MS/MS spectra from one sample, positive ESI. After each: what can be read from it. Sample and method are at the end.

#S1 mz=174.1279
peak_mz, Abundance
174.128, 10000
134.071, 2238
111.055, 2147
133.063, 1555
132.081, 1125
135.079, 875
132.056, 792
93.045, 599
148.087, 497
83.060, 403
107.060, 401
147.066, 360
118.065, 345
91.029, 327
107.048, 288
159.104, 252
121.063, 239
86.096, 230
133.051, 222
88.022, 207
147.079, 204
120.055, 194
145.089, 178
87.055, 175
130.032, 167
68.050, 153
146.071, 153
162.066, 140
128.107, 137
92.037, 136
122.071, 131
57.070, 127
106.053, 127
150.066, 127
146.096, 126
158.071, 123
Best ion formula, uncertain: C12H16N+. This spectrum alone may not be enough to confirm it. Observed at 11.0 min.

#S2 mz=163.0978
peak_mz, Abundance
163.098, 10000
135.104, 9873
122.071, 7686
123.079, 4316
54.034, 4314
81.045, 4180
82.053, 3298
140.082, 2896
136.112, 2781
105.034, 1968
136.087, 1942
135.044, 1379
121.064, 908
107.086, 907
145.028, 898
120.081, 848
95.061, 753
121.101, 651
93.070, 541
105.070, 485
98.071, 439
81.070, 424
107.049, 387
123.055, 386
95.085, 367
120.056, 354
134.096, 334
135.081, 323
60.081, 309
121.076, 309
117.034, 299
Ion formula C8H11N4+; adduct and structure open. Confidence 1.00. Observed at 9.7 min.
Peaks: 54.034 C3H4N+ | 81.045 C4H5N2+ | 81.070 C6H9+ | 95.061 C5H7N2+ | 98.071 C4H8N3+ | 122.071 C6H8N3+ | 123.079 C6H9N3+• | 136.087 C7H10N3+ | 163.098 precursor

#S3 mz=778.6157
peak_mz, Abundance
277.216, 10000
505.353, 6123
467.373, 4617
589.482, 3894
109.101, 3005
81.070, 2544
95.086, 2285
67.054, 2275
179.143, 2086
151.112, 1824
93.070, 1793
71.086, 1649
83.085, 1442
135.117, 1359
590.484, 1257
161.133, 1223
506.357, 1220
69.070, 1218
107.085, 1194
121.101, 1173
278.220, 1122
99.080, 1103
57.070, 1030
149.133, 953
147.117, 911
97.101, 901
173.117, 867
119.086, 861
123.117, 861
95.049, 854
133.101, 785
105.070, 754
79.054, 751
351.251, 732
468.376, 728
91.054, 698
By mass alone: 173.117 C9H17O3+, 161.133 C12H17+, 151.112 C10H15O+, 149.133 C11H17+, 147.117 C11H15+, 135.117 C10H15+, 133.101 C10H13+, 123.117 C9H15+, 119.086 C9H11+, 109.101 C8H13+, 107.085 C8H11+, 105.070 C8H9+, 99.080 C6H11O+, 97.101 C7H13+, 95.086 C7H11+, 95.049 C6H7O+, 93.070 C7H9+, 91.054 C7H7+, 83.085 C6H11+, 81.070 C6H9+, 79.054 C6H7+, 71.086 C5H11+, 69.070 C5H9+, 67.054 C5H7+, 57.070 C4H9+. Observed at 10.5 min.

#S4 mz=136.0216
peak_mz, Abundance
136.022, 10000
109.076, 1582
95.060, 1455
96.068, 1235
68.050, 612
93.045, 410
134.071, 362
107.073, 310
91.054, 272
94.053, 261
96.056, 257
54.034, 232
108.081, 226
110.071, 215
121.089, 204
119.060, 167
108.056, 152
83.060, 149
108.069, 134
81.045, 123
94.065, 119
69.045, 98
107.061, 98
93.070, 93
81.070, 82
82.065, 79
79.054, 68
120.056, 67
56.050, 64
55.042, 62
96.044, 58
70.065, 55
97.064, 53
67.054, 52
Best ion formula, uncertain: C7H6NS+. This spectrum alone may not be enough to confirm it. Observed at 10.4 min.

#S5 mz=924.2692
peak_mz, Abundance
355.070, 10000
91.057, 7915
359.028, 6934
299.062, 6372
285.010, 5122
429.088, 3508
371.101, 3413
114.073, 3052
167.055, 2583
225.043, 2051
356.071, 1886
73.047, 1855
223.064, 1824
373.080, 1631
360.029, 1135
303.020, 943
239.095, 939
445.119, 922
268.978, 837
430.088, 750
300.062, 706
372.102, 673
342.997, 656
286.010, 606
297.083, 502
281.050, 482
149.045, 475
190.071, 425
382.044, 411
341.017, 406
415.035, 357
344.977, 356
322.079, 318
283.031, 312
Likely siloxane background ion. Confidence 0.95. Observed at 10.9 min.

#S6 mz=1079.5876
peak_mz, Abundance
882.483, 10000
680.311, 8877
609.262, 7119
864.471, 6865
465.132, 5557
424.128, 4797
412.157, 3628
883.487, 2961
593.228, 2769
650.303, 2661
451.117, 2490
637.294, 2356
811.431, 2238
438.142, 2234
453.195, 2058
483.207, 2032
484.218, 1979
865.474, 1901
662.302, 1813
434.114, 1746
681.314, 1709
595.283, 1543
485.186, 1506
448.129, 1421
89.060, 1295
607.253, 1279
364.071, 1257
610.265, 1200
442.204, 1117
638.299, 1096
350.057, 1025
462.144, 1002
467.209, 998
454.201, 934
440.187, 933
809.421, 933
Best ion formula, uncertain: C51H83N8O17+. Confidence 0.56. Observed at 10.8 min.
Peaks: 89.060 C4H9O2+

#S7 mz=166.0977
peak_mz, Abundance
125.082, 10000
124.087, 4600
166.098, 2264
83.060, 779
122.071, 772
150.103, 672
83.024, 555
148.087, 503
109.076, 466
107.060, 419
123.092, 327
Ion formula C8H12N3O+; adduct and structure open. A better scan would help confirm this. Observed at 10.8 min.

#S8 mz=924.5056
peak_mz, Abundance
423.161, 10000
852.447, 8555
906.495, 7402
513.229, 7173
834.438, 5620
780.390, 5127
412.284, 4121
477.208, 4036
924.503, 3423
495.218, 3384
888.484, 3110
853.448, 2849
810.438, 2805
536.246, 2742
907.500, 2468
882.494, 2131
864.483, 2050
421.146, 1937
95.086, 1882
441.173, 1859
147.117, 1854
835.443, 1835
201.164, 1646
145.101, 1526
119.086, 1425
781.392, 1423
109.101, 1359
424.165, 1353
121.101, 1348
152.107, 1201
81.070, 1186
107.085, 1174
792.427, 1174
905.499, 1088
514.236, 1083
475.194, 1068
Losses from the precursor: H2O to 906.495, 2 H2O to 888.484, C2H2O to 882.494, C2H4O2 to 864.483. By mass alone: 152.107 C9H14NO+, 147.117 C11H15+, 145.101 C11H13+, 119.086 C9H11+, 109.101 C8H13+, 107.085 C8H11+, 95.086 C7H11+, 81.070 C6H9+. Observed at 10.1 min.

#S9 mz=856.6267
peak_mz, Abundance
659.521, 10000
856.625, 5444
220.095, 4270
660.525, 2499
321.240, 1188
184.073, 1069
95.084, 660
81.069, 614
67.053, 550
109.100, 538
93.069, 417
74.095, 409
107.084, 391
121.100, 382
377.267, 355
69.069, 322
Best ion formula, uncertain: C49H87NNaO9+. Another ion of the same compound would help confirm this. Confidence 0.52. Observed at 9.9 min.
Peaks: 67.053 C5H7+ | 184.073 C10H11NNaO+ | 220.095 C10H15NNaO3+ | 321.240 C18H34NaO3+ | 659.521 C39H72NaO6+ | 856.625 precursor

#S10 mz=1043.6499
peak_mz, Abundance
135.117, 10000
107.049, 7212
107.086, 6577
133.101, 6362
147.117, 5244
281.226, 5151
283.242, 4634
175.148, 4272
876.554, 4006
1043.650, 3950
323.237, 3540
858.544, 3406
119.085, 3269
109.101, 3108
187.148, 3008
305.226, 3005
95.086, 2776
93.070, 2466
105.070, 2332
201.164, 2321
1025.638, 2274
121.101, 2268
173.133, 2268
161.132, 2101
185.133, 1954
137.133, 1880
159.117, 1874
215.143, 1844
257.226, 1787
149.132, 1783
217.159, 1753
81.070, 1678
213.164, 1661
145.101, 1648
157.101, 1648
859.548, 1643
Losses from the precursor: H2O to 1025.638. By mass alone: 173.133 C13H17+, 161.132 C12H17+, 159.117 C12H15+, 157.101 C12H13+, 149.132 C11H17+, 147.117 C11H15+, 145.101 C11H13+, 137.133 C10H17+, 135.117 C10H15+, 133.101 C10H13+, 119.085 C9H11+, 109.101 C8H13+, 107.086 C8H11+, 107.049 C7H7O+, 105.070 C8H9+, 95.086 C7H11+, 93.070 C7H9+, 81.070 C6H9+. Observed at 10.0 min.

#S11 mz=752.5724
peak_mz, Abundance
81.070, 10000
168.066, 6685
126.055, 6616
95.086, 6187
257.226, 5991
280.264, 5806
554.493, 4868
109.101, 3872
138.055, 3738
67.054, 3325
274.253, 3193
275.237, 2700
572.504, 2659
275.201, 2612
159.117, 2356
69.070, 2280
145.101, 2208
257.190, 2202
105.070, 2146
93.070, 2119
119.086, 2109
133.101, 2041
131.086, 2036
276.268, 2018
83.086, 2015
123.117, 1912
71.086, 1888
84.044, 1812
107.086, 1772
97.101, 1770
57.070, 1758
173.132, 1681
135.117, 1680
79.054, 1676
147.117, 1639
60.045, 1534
By mass alone: 173.132 C13H17+, 168.066 C8H10NO3+, 159.117 C12H15+, 147.117 C11H15+, 145.101 C11H13+, 138.055 C7H8NO2+, 135.117 C10H15+, 133.101 C10H13+, 131.086 C10H11+, 126.055 C6H8NO2+, 123.117 C9H15+, 119.086 C9H11+, 109.101 C8H13+, 107.086 C8H11+, 105.070 C8H9+, 97.101 C7H13+, 95.086 C7H11+, 93.070 C7H9+, 84.044 C4H6NO+, 83.086 C6H11+, 81.070 C6H9+, 79.054 C6H7+, 71.086 C5H11+, 69.070 C5H9+, 67.054 C5H7+, 60.045 C2H6NO+, 57.070 C4H9+. Observed at 9.7 min.

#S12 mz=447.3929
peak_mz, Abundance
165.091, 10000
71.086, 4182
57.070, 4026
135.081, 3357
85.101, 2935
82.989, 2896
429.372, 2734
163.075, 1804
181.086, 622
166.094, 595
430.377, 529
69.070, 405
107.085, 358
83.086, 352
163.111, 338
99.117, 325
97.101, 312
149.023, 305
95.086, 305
By mass alone: 135.081 C9H11O+, 85.101 C6H13+, 71.086 C5H11+, 57.070 C4H9+. Observed at 10.5 min.

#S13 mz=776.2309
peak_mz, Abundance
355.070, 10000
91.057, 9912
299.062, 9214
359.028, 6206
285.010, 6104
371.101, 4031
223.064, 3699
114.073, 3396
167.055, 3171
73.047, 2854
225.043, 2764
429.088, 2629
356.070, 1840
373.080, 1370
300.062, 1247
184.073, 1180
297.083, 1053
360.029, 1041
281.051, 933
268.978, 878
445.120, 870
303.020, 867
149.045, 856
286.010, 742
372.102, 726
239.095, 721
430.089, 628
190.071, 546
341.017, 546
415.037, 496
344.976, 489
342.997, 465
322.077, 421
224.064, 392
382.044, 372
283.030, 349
Likely siloxane background ion. Confidence 0.95. Observed at 9.9 min.

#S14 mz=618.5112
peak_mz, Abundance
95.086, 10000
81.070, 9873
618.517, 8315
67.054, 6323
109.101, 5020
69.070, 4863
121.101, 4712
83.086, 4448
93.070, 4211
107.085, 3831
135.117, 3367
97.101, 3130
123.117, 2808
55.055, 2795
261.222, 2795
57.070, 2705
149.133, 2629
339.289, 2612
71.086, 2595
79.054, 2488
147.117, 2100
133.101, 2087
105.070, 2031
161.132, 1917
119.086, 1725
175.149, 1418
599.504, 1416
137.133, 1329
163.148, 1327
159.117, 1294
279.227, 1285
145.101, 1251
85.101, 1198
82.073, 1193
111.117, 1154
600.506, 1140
Candidate ion formulas, none certain: C38H68NO5+, score 0.44. By mass alone: 163.148 C12H19+, 161.132 C12H17+, 159.117 C12H15+, 149.133 C11H17+, 147.117 C11H15+, 145.101 C11H13+, 137.133 C10H17+, 135.117 C10H15+, 133.101 C10H13+, 123.117 C9H15+, 119.086 C9H11+, 111.117 C8H15+, 109.101 C8H13+, 107.085 C8H11+, 105.070 C8H9+, 97.101 C7H13+, 95.086 C7H11+, 93.070 C7H9+, 85.101 C6H13+, 83.086 C6H11+, 81.070 C6H9+, 79.054 C6H7+, 71.086 C5H11+, 69.070 C5H9+, 67.054 C5H7+, 57.070 C4H9+, 55.055 C4H7+. Observed at 10.4 min.

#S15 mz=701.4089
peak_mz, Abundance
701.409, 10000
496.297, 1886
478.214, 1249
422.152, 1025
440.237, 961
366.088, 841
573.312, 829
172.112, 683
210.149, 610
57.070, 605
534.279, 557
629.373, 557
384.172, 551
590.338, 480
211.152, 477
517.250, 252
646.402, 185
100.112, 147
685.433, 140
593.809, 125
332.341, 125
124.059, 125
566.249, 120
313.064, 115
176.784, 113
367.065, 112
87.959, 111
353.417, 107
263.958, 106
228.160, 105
Best ion formula, uncertain: C42H63KO4P+. Another ion of the same compound would help confirm this. Observed at 11.2 min.

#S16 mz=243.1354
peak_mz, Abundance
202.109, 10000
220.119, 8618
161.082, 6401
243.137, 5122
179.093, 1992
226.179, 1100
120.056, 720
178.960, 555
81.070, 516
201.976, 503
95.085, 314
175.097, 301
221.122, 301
By mass alone: 161.082 C8H9N4+, 120.056 C6H6N3+, 81.070 C6H9+. Observed at 10.9 min.

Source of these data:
Acquired on: Q Exactive
Preparation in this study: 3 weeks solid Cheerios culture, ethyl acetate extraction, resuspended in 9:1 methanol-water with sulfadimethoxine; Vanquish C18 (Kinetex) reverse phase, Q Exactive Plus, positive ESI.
Run type: pooled QC
Method: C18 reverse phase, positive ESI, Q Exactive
Title: Chemical and Genetic Fungal Diversity
Keywords: LCMS, ALTERNARIA
